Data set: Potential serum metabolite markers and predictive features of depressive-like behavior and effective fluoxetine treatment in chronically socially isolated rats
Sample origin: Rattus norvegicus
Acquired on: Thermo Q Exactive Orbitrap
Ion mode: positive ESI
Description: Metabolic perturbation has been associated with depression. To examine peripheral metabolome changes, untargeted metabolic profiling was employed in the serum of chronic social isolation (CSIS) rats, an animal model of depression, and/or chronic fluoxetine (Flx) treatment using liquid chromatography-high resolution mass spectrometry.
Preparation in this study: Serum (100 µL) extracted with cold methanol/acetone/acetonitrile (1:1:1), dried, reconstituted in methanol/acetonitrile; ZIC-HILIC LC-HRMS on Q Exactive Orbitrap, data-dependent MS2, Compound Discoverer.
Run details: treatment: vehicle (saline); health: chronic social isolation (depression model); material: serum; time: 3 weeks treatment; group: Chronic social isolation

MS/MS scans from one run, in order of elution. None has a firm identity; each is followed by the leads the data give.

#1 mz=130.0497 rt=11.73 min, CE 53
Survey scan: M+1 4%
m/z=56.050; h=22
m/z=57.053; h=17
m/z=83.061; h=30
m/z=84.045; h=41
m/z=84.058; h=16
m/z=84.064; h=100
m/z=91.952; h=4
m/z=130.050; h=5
Tentative composition C5H8NO3+. Some main peaks are unassigned, so the spectrum may be mixed.

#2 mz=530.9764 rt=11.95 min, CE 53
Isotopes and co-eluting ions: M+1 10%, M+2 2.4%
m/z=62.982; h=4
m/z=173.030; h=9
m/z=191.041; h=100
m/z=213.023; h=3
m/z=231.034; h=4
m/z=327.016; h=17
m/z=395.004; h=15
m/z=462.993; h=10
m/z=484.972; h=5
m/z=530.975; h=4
Ranked ion formulas (unconfirmed): C10H14N4NaO16P2+ 0.64. If right, neutral C10H14N4O16P2, [M+Na]+. If C10H14N4NaO16P2+: main product ions: 484.972 C9H12N4NaO14P2+, 462.993 C9H13N4O14P2+, 395.004 C9H14N2NaO10P2+, 173.030 C3H9O8+.

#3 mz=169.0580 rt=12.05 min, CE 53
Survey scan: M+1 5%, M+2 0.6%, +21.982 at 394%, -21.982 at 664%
m/z=56.050; h=17; label=C3H6N+
m/z=84.045; h=100; label=C4H6NO+ loss of CH4NNaO2
m/z=130.050; h=41; label=C5H8NO3+ loss of H2NNa
C5H10N2NaO3+; most likely C5H10N2O3 as [M+Na]+. No structure assigned.
Candidates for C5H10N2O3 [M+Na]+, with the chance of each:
Glutamine, NC(=O)CCC(N)C(=O)O: 0.19
none of these: 0.81
